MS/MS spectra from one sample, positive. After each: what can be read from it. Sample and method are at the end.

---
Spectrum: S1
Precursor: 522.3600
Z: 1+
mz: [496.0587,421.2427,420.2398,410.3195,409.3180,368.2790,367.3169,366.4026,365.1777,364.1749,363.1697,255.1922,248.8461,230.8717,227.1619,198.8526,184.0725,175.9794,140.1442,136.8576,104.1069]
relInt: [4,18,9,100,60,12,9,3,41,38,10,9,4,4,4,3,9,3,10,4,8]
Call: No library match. No formula scored well. Fragments with one fitting formula: 140.1442 C9H18N+, 104.1069 C5H14NO+. Retention time: 19.3 min.

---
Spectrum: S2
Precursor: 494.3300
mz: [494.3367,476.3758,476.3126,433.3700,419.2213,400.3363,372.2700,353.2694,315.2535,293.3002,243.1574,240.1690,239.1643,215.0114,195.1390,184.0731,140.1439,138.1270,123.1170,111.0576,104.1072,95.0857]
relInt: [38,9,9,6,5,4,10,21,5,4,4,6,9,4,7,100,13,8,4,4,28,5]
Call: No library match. Formula candidates: C28H48NO4S+ (score 0.20, explains 76%). Fragments with one fitting formula: 140.1439 C9H18N+, 104.1072 C5H14NO+. Retention time: 19.4 min.

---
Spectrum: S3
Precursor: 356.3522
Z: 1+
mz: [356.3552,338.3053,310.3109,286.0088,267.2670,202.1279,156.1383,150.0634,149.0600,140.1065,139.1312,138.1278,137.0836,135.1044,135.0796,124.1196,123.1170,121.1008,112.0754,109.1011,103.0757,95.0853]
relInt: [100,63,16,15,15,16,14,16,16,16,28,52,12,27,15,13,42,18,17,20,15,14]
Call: Tentative composition C22H46NO2+. This scan alone may not settle the call. Retention time: 19.4 min.

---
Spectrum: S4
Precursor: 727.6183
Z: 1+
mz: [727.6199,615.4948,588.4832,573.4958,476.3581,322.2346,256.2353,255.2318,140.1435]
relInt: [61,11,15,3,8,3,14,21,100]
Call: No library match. Formula candidates: C42H83N2O7+ (score 0.19, explains 90%). Fragments with one fitting formula: 140.1435 C9H18N+. Retention time: 19.5 min.

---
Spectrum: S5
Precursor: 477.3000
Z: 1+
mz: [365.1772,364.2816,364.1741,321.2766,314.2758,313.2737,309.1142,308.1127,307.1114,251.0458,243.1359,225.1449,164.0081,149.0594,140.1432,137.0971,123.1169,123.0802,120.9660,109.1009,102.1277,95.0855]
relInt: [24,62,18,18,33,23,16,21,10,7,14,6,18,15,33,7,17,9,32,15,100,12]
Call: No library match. No formula scored well. Fragments with one fitting formula: 140.1432 C9H18N+, 137.0971 C9H13O+, 123.1169 C9H15+, 109.1009 C8H13+, 102.1277 C6H16N+, 95.0855 C7H11+. Retention time: 19.6 min.

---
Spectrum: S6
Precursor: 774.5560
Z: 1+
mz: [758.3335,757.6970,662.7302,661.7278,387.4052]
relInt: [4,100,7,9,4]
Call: The ion is C38H80NO14+. This scan alone may not settle the call. Much of the strong signal is not assigned to this ion. Retention time: 19.6 min.

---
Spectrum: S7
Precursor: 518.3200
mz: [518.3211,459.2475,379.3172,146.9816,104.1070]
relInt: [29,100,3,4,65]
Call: Probably LPC 16:0, C24H50NO7P, as [M+Na]+. Confidence 0.73. Retention time: 19.7 min.
Peak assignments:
  518.3211 precursor
  459.2475 C21H41NaO7P+ (C3H9N lost)
  104.1070 C5H14NO+

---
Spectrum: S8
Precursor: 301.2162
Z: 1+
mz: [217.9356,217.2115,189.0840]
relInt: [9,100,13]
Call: The ion is C20H29O2+. This scan alone may not settle the call. Much of the strong signal is not assigned to this ion. Retention time: 19.7 min.

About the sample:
Organism or sample type: Homo sapiens
Instrument: LTQ Orbitrap Velos
Study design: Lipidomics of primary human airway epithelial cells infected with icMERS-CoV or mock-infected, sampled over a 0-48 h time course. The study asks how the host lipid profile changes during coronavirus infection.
Time: 48 h
Material: primary human airway epithelial cells
Method: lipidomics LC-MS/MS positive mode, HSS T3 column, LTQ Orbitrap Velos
Treatment: icMERS-CoV infection
Dataset: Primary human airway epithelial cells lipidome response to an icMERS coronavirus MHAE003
